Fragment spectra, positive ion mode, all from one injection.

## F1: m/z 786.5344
{"masses": [782.577,762.511,747.518,730.635,723.519,665.466,663.449,649.578,608.475,600.521,599.504,591.596,560.503,552.324,551.330,301.166,229.150,216.920,185.995,185.074,184.073,158.128,124.088,123.993,123.093,122.095,105.067,87.044], "heights": [88,67,61,59,67,62,196,64,89,96,71,61,72,131,163,71,71,58,61,61,283,82,999,64,59,57,70,62], "ion": ["","","C40H76O10P+ (C2HN lost)","","","","","C41H77O5+","","C35H70NO6+","C39H67O4+","","C36H66NO3+","","C27H52O9P+","C15H25O6+","","","C6H5NO4P+","","C5H15NO4P+","","","","","","","C4H7O2+"]}
Identity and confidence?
Tentative composition C42H77NO10P+. This scan alone may not settle the call. (p = 0.64). Retention 12.8 min.

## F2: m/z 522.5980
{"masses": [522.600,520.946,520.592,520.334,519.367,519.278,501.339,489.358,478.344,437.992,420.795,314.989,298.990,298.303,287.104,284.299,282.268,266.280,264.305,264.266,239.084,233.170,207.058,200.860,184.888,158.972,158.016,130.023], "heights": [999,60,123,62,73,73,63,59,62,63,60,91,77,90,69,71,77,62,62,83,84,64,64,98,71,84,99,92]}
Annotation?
Tentative composition C36H76N+. Retention 13.0 min.

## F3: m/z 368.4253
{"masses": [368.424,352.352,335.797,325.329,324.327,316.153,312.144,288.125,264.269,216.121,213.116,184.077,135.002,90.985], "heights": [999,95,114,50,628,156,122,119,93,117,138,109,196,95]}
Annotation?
Tentative composition C25H54N+. Some main peaks are unassigned, so the spectrum may be mixed. Retention 13.2 min.

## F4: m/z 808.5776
{"masses": [808.581,806.738,806.569,750.574,749.507,627.566,626.586,625.513,624.145,622.522,619.599,525.309,437.309,256.968,208.000,185.077,184.112,184.074,165.164,148.085,147.090,147.050,146.981,144.138,144.114,100.114,87.046,86.097], "heights": [118,108,129,106,187,105,96,132,94,111,98,98,137,96,219,271,115,999,101,103,165,113,175,94,272,108,123,120], "ion": ["C44H84NNaO8P+ (precursor)","","","","C41H75NaO8P+ (C3H9N lost)","","","","","","","","","","","","C13H14N+","","C12H21+","","","","C2H5NaO4P+","C8H18NO+","","","","C5H12N+"]}
Which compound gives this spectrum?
Tentative composition C44H84NNaO8P+. Another ion of the same compound would help confirm this. (p = 0.74). Retention 13.2 min.

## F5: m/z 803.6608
{"masses": [803.664,770.495,761.012,759.496,752.961,749.494,679.538,663.639,661.622,660.607,651.428,640.419,602.524,521.265,519.743,446.241,422.051,397.405,310.254,284.962,282.932,199.156,185.077,184.075,154.171,123.118,104.110,86.099], "heights": [156,63,52,57,57,54,51,86,103,57,53,57,56,92,80,64,65,51,55,55,59,50,53,999,56,63,49,78], "ion": ["C45H92N2O7P+ (precursor)","","","","","","C36H76N2O7P+","C42H83N2O3+","","C39H83NO4P+","","","C35H73NO4P+","","","","","C26H53O2+","C22H32N+","","","","","","","C9H15+","",""]}
Annotation?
Tentative composition C45H92N2O7P+. Retention 13.3 min.

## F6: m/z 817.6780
{"masses": [817.677,750.100,706.713,698.121,697.680,687.536,682.676,680.154,677.642,676.654,674.624,673.045,653.718,634.577,603.528,536.973,509.202,474.780,454.849,438.965,280.883,252.887,236.881,207.114,185.074,184.074,182.960,89.066], "heights": [150,98,107,86,84,122,110,84,84,100,87,82,114,79,82,114,98,119,96,94,100,86,98,100,89,999,112,94], "ion": ["C46H94N2O7P+ (precursor)","","","","","C39H76O7P+","","","","","","","","C40H76NO4+","","","","","","","","","","","","C5H15NO4P+","",""]}
Annotation?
Tentative composition C46H94N2O7P+. (p = 0.57). Retention 13.4 min.

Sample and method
Species named by the depositors: Homo sapiens
MS platform: maXis
Preparation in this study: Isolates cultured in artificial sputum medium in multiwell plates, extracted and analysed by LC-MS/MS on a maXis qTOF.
Material: culture
Medium: artificial sputum medium
Study: CF Strains ASM Media
Repository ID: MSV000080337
